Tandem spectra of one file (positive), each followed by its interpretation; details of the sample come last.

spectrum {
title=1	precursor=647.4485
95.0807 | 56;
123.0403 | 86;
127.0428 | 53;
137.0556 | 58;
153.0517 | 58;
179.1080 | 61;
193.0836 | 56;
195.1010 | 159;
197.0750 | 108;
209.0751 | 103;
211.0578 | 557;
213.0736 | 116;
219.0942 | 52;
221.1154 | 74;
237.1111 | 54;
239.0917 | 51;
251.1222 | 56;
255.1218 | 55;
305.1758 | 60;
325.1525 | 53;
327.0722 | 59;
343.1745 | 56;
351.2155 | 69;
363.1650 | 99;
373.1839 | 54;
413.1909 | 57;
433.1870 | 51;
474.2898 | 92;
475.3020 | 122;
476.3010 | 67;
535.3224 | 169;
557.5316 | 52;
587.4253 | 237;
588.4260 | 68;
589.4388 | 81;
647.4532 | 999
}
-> Precursor loses C2H4O2 to 587.4253. Elutes at 11.2 min.

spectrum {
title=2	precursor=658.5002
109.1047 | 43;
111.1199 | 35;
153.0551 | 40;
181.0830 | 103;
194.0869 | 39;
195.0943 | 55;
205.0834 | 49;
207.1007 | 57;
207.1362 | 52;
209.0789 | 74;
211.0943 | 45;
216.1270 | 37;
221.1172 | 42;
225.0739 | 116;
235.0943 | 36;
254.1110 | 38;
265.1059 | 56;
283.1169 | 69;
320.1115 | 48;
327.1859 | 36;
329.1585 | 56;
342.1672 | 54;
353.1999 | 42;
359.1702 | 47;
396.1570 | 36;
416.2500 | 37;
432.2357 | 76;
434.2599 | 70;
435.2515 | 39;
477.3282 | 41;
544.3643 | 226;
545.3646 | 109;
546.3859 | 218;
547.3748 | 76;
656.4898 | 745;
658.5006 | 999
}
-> Candidate ion formulas, none certain: C40H68NO6+ (79% of fragment height). Elutes at 11.3 min.

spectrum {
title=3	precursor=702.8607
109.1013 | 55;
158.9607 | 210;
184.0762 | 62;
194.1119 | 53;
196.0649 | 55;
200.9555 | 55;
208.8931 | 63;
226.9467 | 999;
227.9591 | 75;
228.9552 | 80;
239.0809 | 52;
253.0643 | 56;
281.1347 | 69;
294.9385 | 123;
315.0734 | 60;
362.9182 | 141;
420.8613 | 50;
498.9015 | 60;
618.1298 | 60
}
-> Probably not a sample metabolite as such: salt cluster ion, C10O10F15Na6+. Confidence 0.64. Elutes at 13.2 min.

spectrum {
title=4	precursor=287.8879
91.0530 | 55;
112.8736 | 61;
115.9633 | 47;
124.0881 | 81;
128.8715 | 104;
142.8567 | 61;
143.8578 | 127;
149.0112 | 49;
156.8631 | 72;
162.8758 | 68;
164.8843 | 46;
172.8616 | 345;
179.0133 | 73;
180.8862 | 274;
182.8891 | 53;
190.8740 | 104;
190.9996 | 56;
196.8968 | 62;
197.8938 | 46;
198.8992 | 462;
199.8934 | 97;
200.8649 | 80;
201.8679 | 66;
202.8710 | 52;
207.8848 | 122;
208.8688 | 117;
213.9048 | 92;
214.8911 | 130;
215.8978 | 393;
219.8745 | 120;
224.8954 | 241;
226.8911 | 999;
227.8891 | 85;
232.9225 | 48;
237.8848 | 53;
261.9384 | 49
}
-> Ion formula probably C4H5Cl2KNO5S+. Confidence 0.53. Elutes at 13.4 min.
Assigned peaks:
226.8911: C3H2Cl2KO5+ (CH3NS lost)
214.8911: C2H2Cl2KO5+ (C2H3NS lost)
213.9048: C2H3Cl2KNO4+ (C2H2OS lost)
202.8710: CH2Cl2KO3S+ (C3H3NO2 lost)
197.8938: C2H3Cl2KNOS+ (C2H2O4 lost)
196.8968: C3H4Cl2KOS+ (CHNO4 lost)
180.8862: C2Cl2KO3+
172.8616: Cl2KO2S+

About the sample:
Mass spectrometer: maXis
Study design: Fecal sample LC-MS/MS data from patients with varying inflammatory bowel disease severity.
Run type: blank
Project: IBD Severity
Accession: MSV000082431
